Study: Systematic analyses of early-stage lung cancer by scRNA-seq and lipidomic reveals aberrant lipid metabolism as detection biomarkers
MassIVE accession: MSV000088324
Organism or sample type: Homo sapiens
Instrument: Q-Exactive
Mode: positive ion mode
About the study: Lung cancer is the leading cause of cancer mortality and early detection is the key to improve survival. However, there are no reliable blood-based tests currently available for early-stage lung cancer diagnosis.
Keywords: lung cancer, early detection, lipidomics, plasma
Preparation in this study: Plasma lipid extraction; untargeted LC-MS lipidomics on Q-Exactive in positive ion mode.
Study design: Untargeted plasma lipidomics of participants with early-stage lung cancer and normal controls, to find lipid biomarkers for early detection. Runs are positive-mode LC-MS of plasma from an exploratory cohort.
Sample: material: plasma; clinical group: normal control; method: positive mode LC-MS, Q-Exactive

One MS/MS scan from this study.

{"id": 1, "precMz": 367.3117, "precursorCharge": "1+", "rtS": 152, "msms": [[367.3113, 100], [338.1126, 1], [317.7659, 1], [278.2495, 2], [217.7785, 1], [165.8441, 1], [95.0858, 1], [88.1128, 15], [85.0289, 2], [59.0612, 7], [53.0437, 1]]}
Formula candidates: C25H39N2+, score 0.27. Small ions: 95.0858 C7H11+, 88.1128 C5H14N+, 85.0289 C4H5O2+, 59.0612 C2H7N2+.
